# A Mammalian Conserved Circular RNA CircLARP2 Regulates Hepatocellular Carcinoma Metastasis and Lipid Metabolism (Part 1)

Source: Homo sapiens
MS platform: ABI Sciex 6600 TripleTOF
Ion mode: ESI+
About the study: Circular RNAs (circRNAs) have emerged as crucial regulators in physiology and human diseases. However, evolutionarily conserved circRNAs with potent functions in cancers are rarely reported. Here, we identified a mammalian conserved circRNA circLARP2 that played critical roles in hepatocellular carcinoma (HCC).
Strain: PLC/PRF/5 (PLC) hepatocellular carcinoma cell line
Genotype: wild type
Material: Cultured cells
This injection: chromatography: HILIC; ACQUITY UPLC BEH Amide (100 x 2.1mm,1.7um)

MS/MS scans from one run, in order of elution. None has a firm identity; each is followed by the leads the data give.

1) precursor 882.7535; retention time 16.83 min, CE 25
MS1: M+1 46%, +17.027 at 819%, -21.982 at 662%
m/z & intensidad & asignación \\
81.0704 & 21 & C6H9+ \\
83.0860 & 10 & C6H11+ \\
85.1014 & 9 & C6H13+ \\
91.0547 & 7 & C7H7+ \\
93.0705 & 7 & C7H9+ \\
95.0857 & 27 & C7H11+ \\
97.1015 & 10 & C7H13+ \\
109.1014 & 17 & C8H13+ \\
119.0853 & 7 & C9H11+ \\
121.1010 & 9 & C9H13+ \\
123.1167 & 11 & C9H15+ \\
131.0857 & 7 & C10H11+ \\
135.1166 & 6 & C10H15+ \\
145.1010 & 7 & C11H13+ \\
161.1321 & 7 & C12H17+ \\
184.0728 & 15 & C9H12O4+• \\
197.0806 & 26 & C10H13O4+ \\
201.1636 & 6 & C15H21+ \\
239.2371 & 6 & C16H31O+ \\
262.2524 & 11 & C18H32N+ \\
293.2263 & 6 & C22H29+ \\
311.2384 & 7 &  \\
313.2767 & 7 &  \\
537.4865 & 100 & C34H65O4+ \\
563.4981 & 10 &  \\
609.4875 & 21 & C40H65O4+ \\
623.5018 & 18 & C41H67O4+ \\
882.7482 & 19 & C56H100NO6+ precursor \\
Identity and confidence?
Best ion formula, uncertain: C56H100NO6+.

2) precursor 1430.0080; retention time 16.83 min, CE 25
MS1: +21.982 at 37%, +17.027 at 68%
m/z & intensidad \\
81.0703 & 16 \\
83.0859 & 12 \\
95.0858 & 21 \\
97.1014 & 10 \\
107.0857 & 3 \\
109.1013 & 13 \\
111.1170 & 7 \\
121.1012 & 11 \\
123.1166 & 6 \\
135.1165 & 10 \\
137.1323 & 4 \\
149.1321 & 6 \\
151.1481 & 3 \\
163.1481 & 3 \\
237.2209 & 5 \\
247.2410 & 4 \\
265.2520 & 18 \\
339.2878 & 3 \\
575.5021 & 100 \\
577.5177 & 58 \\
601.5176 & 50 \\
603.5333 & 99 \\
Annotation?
Composition C79H147O17P2+; not identified further. Much of the strong signal is not assigned to this ion.

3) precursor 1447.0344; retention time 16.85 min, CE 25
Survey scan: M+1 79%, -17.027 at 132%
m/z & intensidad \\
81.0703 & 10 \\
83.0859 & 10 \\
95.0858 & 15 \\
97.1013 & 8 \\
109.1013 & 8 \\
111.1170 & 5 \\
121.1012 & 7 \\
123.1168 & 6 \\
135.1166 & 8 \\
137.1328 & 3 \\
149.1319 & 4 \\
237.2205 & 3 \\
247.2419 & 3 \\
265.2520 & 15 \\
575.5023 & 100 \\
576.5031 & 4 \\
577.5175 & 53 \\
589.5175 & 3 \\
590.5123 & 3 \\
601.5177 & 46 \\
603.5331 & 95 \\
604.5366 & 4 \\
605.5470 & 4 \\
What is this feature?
Composition C79H150NO17P2+; not identified further. Much of the strong signal is not assigned to this ion.

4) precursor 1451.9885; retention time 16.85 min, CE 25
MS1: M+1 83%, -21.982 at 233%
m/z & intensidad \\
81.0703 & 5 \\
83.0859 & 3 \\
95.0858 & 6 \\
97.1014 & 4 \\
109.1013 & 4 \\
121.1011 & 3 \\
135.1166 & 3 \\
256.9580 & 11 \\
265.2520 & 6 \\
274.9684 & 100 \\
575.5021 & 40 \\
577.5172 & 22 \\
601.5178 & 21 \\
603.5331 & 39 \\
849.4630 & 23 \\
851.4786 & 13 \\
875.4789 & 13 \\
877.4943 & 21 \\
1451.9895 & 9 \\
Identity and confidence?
C79H146NaO17P2+; most likely C79H146O17P2 as [M+Na]+. No structure assigned. Much of the strong signal is not assigned to this ion.

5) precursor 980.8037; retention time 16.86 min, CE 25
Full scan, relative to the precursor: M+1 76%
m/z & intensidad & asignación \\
79.0545 & 15 & C6H7+ \\
81.0702 & 24 & C6H9+ \\
91.0546 & 23 & C7H7+ \\
93.0700 & 28 & C7H9+ \\
94.0733 & 9 &  \\
95.0857 & 19 & C7H11+ \\
102.1279 & 78 & C6H16N+ \\
105.0699 & 26 & C8H9+ \\
107.0857 & 12 & C8H11+ \\
117.0699 & 16 & C9H9+ \\
119.0855 & 18 & C9H11+ \\
121.1010 & 15 & C9H13+ \\
129.0699 & 9 & C10H9+ \\
131.0855 & 20 & C10H11+ \\
133.1014 & 9 & C10H13+ \\
143.0855 & 9 & C11H11+ \\
145.1010 & 18 & C11H13+ \\
184.0741 & 9 &  \\
213.9976 & 12 &  \\
214.0193 & 16 &  \\
225.0443 & 9 &  \\
299.0604 & 19 &  \\
355.0685 & 15 &  \\
359.0284 & 12 &  \\
695.5057 & 50 & C47H67O4+ \\
696.5049 & 82 &  \\
697.5066 & 100 & C46H67NO4+• \\
980.7924 & 28 &  \\
What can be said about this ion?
Best ion formula, uncertain: C65H106NO5+. Another ion of the same compound would help confirm this. (p = 0.79)

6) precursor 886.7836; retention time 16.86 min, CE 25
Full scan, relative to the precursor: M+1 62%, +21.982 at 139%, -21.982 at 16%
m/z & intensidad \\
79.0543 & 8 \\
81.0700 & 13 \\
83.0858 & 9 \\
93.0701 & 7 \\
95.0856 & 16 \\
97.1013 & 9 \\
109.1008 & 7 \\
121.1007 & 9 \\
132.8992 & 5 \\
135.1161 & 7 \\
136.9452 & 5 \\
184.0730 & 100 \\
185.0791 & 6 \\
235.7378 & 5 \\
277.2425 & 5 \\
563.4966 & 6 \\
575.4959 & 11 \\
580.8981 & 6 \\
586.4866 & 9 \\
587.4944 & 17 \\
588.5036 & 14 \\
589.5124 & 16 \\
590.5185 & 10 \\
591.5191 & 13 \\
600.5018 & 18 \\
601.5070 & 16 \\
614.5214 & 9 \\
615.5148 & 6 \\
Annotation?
Low-mass fragments fit 109.1008 C8H13+, 97.1013 C7H13+, 95.0856 C7H11+, 93.0701 C7H9+, 83.0858 C6H11+, 81.0700 C6H9+, 79.0543 C6H7+. Formula: undetermined. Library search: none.

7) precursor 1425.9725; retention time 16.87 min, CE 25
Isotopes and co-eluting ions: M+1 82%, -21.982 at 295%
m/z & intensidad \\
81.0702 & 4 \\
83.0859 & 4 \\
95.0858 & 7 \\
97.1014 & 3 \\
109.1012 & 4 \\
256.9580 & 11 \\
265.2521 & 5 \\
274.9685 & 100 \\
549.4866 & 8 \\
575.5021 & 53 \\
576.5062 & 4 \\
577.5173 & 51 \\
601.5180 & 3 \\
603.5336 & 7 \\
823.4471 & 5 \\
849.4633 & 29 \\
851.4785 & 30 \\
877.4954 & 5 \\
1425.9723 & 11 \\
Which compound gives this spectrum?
Tentatively the lipid CL 68:3 (C77H144O17P2, [M+Na]+). Much of the strong signal is not assigned to this ion.

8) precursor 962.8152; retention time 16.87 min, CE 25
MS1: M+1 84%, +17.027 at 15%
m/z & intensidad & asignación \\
81.0701 & 83 & C6H9+ \\
83.0860 & 37 & C6H11+ \\
93.0700 & 65 & C7H9+ \\
95.0858 & 100 & C7H11+ \\
105.0701 & 36 & C8H9+ \\
109.1011 & 40 & C8H13+ \\
110.8997 & 33 &  \\
119.0855 & 57 & C9H11+ \\
121.1011 & 51 & C9H13+ \\
145.1386 & 39 &  \\
161.1316 & 42 & C12H17+ \\
176.1502 & 39 &  \\
201.1626 & 33 &  \\
311.2939 & 62 & C20H39O2+ \\
358.9315 & 34 &  \\
What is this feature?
Best ion formula, uncertain: C62H108NO6+.

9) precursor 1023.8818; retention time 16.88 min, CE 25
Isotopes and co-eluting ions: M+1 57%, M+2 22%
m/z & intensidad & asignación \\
86.0968 & 4 &  \\
184.0729 & 100 & C5H15NO4P+ \\
Best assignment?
[M+H]+ of C61H119N2O7P; a weak lead is CCCCCCCCC=CCCCCCC(=O)NC(COP(=O)([O-])OCC[N+](C)(C)C)C(C=CCCCCCCCCCCC)OC(=O)CCCCCCCCCCCCCCCCCCCCCCC or something close to it. (p = 0.51)

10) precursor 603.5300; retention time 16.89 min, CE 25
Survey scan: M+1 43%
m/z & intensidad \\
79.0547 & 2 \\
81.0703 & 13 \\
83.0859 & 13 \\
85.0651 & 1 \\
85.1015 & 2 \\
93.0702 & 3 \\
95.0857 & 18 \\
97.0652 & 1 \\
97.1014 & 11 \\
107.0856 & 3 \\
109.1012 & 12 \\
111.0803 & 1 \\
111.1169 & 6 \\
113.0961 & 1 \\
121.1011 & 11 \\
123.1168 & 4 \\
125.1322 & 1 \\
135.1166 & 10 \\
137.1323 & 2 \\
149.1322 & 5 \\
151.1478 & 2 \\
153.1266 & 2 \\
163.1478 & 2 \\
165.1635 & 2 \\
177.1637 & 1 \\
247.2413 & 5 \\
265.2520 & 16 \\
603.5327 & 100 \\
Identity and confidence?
Low-mass fragments fit 165.1635 C12H21+, 163.1478 C12H19+, 151.1478 C11H19+, 149.1322 C11H17+, 137.1323 C10H17+, 135.1166 C10H15+, 125.1322 C9H17+, 123.1168 C9H15+, 121.1011 C9H13+, 113.0961 C7H13O+, 111.1169 C8H15+, 111.0803 C7H11O+, 109.1012 C8H13+, 107.0856 C8H11+, 97.1014 C7H13+, 95.0857 C7H11+, 93.0702 C7H9+, 85.1015 C6H13+, 85.0651 C5H9O+, 83.0859 C6H11+, 81.0703 C6H9+, 79.0547 C6H7+. Formula candidates: C34H71N2O6+, score 0.40. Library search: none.

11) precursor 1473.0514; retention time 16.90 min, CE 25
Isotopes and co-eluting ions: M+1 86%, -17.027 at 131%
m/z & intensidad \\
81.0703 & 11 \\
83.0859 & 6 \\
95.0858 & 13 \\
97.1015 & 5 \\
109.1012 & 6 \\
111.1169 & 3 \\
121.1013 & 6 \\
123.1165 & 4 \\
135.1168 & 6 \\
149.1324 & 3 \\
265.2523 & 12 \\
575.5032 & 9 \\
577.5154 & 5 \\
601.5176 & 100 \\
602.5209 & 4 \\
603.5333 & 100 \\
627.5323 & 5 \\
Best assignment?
Composition C81H152NO17P2+; not identified further. Much of the strong signal is not assigned to this ion.

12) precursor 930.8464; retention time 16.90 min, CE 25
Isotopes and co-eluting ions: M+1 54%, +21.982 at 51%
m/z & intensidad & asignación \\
102.1279 & 100 &  \\
184.0729 & 13 & C9H12O4+• \\
800.6786 & 9 &  \\
Which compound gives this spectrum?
Best ion formula, uncertain: C59H112NO6+. (p = 0.83)

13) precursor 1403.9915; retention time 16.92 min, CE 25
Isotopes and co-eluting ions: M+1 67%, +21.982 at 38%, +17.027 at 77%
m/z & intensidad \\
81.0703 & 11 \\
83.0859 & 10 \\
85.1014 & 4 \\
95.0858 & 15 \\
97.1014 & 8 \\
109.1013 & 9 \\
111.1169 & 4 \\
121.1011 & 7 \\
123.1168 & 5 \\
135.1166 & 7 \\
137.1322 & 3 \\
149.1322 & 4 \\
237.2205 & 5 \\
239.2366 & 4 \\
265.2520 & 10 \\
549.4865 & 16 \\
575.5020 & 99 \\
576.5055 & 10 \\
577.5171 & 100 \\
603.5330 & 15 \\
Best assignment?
Composition C77H145O17P2+; not identified further. Much of the strong signal is not assigned to this ion.

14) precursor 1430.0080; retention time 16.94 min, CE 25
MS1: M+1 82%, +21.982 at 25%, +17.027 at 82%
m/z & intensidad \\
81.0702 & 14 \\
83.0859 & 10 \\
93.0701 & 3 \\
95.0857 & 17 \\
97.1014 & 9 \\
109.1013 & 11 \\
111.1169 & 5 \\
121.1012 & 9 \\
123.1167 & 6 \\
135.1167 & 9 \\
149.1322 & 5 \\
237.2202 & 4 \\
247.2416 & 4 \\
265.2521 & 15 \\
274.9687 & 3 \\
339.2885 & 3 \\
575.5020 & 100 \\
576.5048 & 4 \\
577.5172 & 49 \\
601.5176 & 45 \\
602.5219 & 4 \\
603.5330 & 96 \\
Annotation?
Composition C79H147O17P2+; not identified further. Much of the strong signal is not assigned to this ion.

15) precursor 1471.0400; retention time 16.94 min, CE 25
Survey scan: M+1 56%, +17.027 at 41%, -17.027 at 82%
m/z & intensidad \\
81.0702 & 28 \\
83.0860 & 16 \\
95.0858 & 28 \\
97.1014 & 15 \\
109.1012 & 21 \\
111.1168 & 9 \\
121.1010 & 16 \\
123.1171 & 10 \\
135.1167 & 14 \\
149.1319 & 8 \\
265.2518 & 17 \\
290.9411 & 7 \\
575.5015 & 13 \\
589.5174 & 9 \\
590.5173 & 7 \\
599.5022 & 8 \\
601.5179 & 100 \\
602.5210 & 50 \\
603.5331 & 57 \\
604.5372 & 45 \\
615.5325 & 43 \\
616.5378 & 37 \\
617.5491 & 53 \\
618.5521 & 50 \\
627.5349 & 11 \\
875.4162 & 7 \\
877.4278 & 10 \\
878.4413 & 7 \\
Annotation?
Low-mass fragments fit 135.1167 C10H15+, 123.1171 C9H15+, 121.1010 C9H13+, 111.1168 C8H15+, 109.1012 C8H13+, 97.1014 C7H13+, 95.0858 C7H11+, 83.0860 C6H11+, 81.0702 C6H9+. Formula: undetermined. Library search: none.

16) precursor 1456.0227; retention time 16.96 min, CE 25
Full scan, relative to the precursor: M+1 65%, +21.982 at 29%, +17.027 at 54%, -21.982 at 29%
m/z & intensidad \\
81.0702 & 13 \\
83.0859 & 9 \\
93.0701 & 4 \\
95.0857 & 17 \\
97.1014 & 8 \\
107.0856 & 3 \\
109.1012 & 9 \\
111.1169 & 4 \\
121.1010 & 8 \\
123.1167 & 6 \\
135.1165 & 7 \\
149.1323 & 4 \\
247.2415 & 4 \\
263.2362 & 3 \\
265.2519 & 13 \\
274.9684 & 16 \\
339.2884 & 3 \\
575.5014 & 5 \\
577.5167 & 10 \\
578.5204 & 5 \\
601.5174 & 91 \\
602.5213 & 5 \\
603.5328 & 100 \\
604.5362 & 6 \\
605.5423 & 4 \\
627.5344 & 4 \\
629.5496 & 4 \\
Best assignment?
Composition C81H149O17P2+; not identified further. Much of the strong signal is not assigned to this ion.

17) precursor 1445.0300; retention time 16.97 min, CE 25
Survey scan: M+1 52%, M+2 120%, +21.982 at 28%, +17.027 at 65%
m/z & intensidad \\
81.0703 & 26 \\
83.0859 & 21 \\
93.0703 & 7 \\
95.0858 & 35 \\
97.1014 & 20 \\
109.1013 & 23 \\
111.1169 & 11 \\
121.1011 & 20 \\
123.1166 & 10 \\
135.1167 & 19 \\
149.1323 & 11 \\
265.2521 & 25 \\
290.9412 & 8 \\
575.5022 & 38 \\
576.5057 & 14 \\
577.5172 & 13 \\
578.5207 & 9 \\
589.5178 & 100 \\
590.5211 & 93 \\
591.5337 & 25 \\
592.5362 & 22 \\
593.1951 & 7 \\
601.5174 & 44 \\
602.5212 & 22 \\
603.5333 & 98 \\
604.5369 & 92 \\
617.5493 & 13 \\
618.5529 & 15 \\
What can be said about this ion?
Low-mass fragments fit 149.1323 C11H17+, 135.1167 C10H15+, 123.1166 C9H15+, 121.1011 C9H13+, 111.1169 C8H15+, 109.1013 C8H13+, 97.1014 C7H13+, 95.0858 C7H11+, 93.0703 C7H9+, 83.0859 C6H11+, 81.0703 C6H9+. Formula: undetermined. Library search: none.

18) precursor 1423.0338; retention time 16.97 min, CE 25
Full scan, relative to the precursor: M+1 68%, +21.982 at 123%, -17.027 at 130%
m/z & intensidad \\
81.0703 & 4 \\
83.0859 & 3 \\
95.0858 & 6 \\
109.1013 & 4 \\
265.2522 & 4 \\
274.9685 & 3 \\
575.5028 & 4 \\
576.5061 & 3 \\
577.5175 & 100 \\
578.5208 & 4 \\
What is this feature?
Composition C77H150NO17P2+; not identified further. Much of the strong signal is not assigned to this ion.

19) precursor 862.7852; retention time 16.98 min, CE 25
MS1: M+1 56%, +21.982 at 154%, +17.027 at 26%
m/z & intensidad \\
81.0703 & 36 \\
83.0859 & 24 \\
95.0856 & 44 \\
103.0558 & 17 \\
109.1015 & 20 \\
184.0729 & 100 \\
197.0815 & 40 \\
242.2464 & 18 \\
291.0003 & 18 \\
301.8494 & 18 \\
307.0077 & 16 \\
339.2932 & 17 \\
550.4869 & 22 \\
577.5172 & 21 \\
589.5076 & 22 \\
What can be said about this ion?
Low-mass fragments fit 109.1015 C8H13+, 95.0856 C7H11+, 83.0859 C6H11+, 81.0703 C6H9+. Formula: undetermined. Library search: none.
